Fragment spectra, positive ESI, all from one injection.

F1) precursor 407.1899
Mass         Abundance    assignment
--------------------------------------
70.066       9            C4H8N+
84.081       41           C5H10N+
86.068       5
88.899       5
130.087      10           C6H12NO2+
136.076      6            C8H10NO+
251.137      7            C11H20N2NaO3+
309.693      7
318.693      7
346.170      8
362.169      89           C16H25N3NaO5+ loss of CH3NO
407.188      100          C17H28N4NaO6+ (precursor)
Call: Best ion formula, uncertain: C17H28N4NaO6+. Another ion of the same compound would help confirm this. Confidence 0.57. Eluted at 0.6 min.

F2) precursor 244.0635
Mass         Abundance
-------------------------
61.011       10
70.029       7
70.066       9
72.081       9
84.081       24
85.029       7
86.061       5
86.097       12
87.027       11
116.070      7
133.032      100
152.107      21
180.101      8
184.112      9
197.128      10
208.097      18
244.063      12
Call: Formula candidates: C10H14NO4S+, score 0.83. Top candidate: [M+H]+ of C10H13NO4S. Under C10H14NO4S+: fragments: 180.101 C10H14NO2+, 152.107 C9H14NO+, 133.032 C5H9O2S+, 116.070 C5H10NO2+, 87.027 C4H7S+, 86.061 C4H8NO+, 85.029 C4H5O2+, 84.081 C5H10N+, 72.081 C4H10N+, 70.066 C4H8N+, 70.029 C3H4NO+, 61.011 C2H5S+. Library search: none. Eluted at 0.9 min.

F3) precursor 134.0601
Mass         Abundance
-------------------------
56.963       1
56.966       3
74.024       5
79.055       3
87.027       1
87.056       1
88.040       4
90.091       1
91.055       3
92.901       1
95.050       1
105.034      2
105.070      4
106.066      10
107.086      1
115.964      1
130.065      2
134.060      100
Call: Likely formula C8H7NO ([M+H]+, ion C8H8NO+). Eluted at 2.4 min.

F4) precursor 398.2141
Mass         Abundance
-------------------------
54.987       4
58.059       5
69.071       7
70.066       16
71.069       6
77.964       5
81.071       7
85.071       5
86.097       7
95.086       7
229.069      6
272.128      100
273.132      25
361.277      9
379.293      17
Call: Small ions: 95.086 C7H11+, 86.097 C5H12N+, 70.066 C4H8N+, 69.071 C5H9+. Formula candidates: C18H33NNaO7+, score 0.25. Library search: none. Eluted at 4.5 min.

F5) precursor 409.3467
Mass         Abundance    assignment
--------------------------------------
81.070       13           C6H9+
93.070       7            C7H9+
95.086       27           C7H11+
105.071      8            C8H9+
107.086      20           C8H11+
109.102      27           C8H13+
111.080      7            C7H11O+
115.152      6
119.086      10           C9H11+
121.101      27           C9H13+
133.101      19           C10H13+
135.117      8            C10H15+
147.117      18           C11H15+
149.132      19           C11H17+
153.911      6
159.117      14           C12H15+
161.132      12           C12H17+
163.148      15           C12H19+
171.117      8            C13H15+
173.132      15           C13H17+
175.148      13           C13H19+
177.164      34           C13H21+
189.163      14           C14H21+
199.148      9            C15H19+
201.164      22           C15H21+
203.179      17           C15H23+
215.179      17           C16H23+
219.175      19           C15H23O+
255.212      8            C19H27+
334.147      8
409.346      100          C29H45O+ (precursor)
Call: Best ion formula, uncertain: C29H45O+. A better scan would help confirm this. Confidence 0.90. Eluted at 7.0 min.

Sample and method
Species: Rattus norvegicus
Instrument: Q Exactive
Method: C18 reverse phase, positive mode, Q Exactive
Latitude and longitude as deposited: 42.06 N, 87.67 W
Material: feces
Treatment: prebiotic diet (GOS and polydextrose)
Time: time point 1
Extract: methanol-water methanol-water (1:1)
Strain: Sprague Dawley
Data set: ONR Primary - Stool and Plasma
